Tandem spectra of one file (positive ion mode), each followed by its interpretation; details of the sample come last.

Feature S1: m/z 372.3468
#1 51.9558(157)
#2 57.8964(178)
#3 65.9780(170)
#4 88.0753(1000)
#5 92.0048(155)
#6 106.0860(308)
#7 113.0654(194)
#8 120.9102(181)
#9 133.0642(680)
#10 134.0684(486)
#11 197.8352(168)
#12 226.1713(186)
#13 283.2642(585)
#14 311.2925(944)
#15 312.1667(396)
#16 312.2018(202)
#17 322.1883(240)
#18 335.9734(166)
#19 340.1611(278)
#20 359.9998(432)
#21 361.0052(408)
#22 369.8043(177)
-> Ion formula C22H46NO3+; adduct and structure open. Retention time: 9.6 min.

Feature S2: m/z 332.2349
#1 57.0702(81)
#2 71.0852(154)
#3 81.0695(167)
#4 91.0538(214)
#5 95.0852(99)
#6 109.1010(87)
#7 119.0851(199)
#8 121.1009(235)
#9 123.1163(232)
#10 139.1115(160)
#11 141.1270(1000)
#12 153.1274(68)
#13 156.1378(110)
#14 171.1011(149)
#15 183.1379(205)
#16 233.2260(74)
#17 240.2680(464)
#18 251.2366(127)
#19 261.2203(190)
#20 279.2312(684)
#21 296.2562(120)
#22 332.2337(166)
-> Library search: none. No formula scored well. Fragments with one fitting formula: 156.1378 C9H18NO+, 153.1274 C10H17O+, 141.1270 C9H17O+, 139.1115 C9H15O+, 123.1163 C9H15+, 121.1009 C9H13+, 119.0851 C9H11+, 109.1010 C8H13+, 95.0852 C7H11+, 91.0538 C7H7+, 81.0695 C6H9+, 71.0852 C5H11+. Retention time: 9.7 min.

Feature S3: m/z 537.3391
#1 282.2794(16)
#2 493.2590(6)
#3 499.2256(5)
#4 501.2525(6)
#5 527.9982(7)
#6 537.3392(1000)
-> Ion formula C28H50NaO8+; adduct and structure open. This ion alone may not settle the call. Retention time: 9.6 min.

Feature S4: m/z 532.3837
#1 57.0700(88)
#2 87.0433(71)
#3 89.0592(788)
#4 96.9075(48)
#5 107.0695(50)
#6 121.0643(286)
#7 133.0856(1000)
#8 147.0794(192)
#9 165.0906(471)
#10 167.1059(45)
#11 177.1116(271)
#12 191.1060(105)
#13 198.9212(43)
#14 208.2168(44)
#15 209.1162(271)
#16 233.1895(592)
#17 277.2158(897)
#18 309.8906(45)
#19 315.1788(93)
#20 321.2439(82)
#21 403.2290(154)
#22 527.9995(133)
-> Likely CC(C)(C)CC(C)(C)c1ccc(OCCOCCOCCOCCOCCOCCOCCO)cc1 (C28H50O8, [M+NH4]+). (p = 0.73). Retention time: 9.6 min.
Chance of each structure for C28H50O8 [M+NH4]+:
- CC(C)(C)CC(C)(C)c1ccc(OCCOCCOCCOCCOCCOCCOCCO)cc1 (73%)
- other (27%)
Fragment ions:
- 315.1788 C16H27O6+
- 277.2158 C18H29O2+ (*CCOCCOc1ccc(C(C)(C)CC(C)(C)C)cc1)
- 233.1895 C16H25O+ (*CCOc1ccc(C(C)(C)CC(C)(C)C)cc1)
- 209.1162 C12H17O3+
- 191.1060 C12H15O2+
- 167.1059 C10H15O2+
- 165.0906 C10H13O2+
- 147.0794 C10H11O+
- 121.0643 C8H9O+
- 107.0695 C4H11O3+ (*OCCOCCO)
- 87.0433 C4H7O2+
- 57.0700 C4H9+ (*C(C)(C)C)

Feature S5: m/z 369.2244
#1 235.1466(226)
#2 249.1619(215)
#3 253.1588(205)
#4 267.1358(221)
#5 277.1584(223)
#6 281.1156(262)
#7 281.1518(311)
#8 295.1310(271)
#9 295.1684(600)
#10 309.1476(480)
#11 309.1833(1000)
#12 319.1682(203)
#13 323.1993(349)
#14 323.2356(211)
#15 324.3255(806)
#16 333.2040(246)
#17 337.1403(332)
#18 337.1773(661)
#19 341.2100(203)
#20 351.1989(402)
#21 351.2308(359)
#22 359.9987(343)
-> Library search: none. No formula scored well. Retention time: 9.7 min.

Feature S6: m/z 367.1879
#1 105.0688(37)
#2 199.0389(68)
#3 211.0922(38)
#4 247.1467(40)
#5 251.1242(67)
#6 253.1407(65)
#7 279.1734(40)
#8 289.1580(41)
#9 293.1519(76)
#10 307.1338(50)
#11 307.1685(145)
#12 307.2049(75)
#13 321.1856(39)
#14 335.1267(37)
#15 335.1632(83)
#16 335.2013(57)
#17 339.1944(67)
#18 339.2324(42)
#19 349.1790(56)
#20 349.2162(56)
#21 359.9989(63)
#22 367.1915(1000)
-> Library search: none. No formula scored well. Retention time: 9.7 min.

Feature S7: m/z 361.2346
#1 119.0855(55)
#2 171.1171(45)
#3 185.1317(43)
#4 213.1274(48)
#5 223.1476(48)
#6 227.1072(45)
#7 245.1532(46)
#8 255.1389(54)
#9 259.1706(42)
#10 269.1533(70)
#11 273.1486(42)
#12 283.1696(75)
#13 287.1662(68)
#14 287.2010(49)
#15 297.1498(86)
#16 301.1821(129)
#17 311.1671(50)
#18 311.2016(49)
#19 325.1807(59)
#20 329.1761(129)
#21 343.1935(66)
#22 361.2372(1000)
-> Tentative composition C22H33O4+. Retention time: 9.6 min.

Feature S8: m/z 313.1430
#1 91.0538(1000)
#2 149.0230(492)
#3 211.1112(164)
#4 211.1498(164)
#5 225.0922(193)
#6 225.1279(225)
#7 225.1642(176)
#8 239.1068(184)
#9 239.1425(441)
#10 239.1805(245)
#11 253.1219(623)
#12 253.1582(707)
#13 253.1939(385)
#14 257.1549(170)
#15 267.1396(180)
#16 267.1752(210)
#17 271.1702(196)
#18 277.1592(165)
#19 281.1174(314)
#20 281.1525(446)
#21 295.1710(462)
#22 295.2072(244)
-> Ion formula C19H21O4+; adduct and structure open. Retention time: 9.7 min.

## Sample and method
Source given for the study: environmental samples
Mass spectrometer: Q Exactive
This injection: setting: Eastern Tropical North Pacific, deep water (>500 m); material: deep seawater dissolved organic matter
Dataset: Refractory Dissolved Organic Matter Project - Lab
